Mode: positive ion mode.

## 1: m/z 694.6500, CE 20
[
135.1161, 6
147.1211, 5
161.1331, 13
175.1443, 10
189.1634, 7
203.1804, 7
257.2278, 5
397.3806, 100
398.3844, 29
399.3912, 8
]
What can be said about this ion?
Composition C47H84NO2+; not identified further. A better scan would help confirm this. Retention time: 572 s.

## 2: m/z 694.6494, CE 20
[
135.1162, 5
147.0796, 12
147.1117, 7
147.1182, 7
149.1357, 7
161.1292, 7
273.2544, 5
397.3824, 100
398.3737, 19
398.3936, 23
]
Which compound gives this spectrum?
Tentatively SE 29:1/18:2, CCCCCC=CCC=CCCCCCCCC(=O)OC1CCC2(C)C(=CCC3C2CCC2(C)C(C(C)CCC(CC)C(C)C)CCC32)C1 or a related isomer (C47H80O2, [M+NH4]+). Likely class: Steroids and steroid derivatives. A better scan would help confirm this. Retention time: 573 s.
Chance of each structure for C47H80O2 [M+NH4]+: 0.51 SE 29:1/18:2, CCCCCC=CCC=CCCCCCCCC(=O)OC1CCC2(C)C(=CCC3C2CCC2(C)C(C(C)CCC(CC)C(C)C)CCC32)C1; 0.49 other
Annotated peaks: m/z 398.3936 C29H50+•; m/z 397.3824 C29H49+; m/z 147.1182 C11H15+

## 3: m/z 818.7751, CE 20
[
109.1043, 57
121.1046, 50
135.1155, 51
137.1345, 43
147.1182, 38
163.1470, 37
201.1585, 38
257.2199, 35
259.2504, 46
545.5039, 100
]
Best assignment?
Low-mass fragments fit 147.1182 C11H15+. Retention time: 573 s.

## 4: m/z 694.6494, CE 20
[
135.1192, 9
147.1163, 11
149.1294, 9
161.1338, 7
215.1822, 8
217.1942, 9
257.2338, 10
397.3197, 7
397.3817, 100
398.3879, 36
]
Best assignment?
C47H84NO2+; most likely C47H80O2 as [M+NH4]+. No structure assigned. A better scan would help confirm this. Retention time: 574 s.
Chance of each structure for C47H80O2 [M+NH4]+: 0.16 CCCCCCC=CC=CCCCCCCCC(=O)OC1CCC2(C)C(=CCC3C2CCC2(C)C(C(C)CCC(CC)C(C)C)CCC32)C1; 0.14 SE 29:1/18:2, CCCCCC=CCC=CCCCCCCCC(=O)OC1CCC2(C)C(=CCC3C2CCC2(C)C(C(C)CCC(CC)C(C)C)CCC32)C1; 0.08 CC=C(CCC(C)C1CCC2C3CC=C4CC(OC(=O)CCCCCCCC=CCCCCCCCC)CCC4(C)C3CCC12C)C(C)C; 0.04 CCCCCCCCCC=CCCCCCCCC(=O)OC1CCC2(C)C(=CCC3C2CCC2(C)C(C(C)C=CC(C)C(C)C)CCC32)C1; 0.04 CCCCCCCCCC=CC=CCCCCCC(=O)OC1CCC2(C)C(=CCC3C2CCC2(C)C(C(C)CCC(C)C(C)C)CCC32)C1; 0.54 other
Annotated peaks: m/z 397.3817 C29H49+; m/z 161.1338 C12H17+

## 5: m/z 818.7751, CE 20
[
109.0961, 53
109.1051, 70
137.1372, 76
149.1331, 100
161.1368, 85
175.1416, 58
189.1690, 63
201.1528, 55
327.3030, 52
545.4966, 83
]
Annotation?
Low-mass fragments fit 149.1331 C11H17+. Retention time: 574 s.

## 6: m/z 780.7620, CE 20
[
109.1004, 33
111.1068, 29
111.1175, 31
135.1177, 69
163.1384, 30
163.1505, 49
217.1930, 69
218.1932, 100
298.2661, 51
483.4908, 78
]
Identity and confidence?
Low-mass fragments fit 111.1175 C8H15+. Retention time: 574 s.

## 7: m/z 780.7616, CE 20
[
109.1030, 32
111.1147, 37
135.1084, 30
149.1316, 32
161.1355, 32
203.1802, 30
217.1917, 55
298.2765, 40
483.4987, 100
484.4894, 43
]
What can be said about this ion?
No annotation. Retention time: 575 s.

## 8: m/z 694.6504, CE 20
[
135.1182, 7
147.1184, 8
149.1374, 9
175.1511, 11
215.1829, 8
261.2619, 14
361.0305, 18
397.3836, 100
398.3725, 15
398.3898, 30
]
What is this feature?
Likely SE 29:1/18:2, CCCCCC=CCC=CCCCCCCCC(=O)OC1CCC2(C)C(=CCC3C2CCC2(C)C(C(C)CCC(CC)C(C)C)CCC32)C1 or a close isomer (C47H80O2, [M+NH4]+). Likely class: Steroids and steroid derivatives. Retention time: 576 s.
Chance of each structure for C47H80O2 [M+NH4]+: 0.26 SE 29:1/18:2, CCCCCC=CCC=CCCCCCCCC(=O)OC1CCC2(C)C(=CCC3C2CCC2(C)C(C(C)CCC(CC)C(C)C)CCC32)C1; 0.14 CC=C(CCC(C)C1CCC2C3CC=C4CC(OC(=O)CCCCCCCC=CCCCCCCCC)CCC4(C)C3CCC12C)C(C)C; 0.11 CCCCCCC=CC=CCCCCCCCC(=O)OC1CCC2(C)C(=CCC3C2CCC2(C)C(C(C)CCC(CC)C(C)C)CCC32)C1; 0.07 CCCCCCCCCC=CCCCCCCCC(=O)OC1CCC2(C)C(=CCC3C2CCC2(C)C(C(C)C=CC(C)C(C)C)CCC32)C1; 0.42 other
Annotated peaks: m/z 397.3836 C29H49+; m/z 147.1184 C11H15+

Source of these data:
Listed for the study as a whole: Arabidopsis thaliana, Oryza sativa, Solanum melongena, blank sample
Instrument: Waters XEVO-G2QTOF
Title: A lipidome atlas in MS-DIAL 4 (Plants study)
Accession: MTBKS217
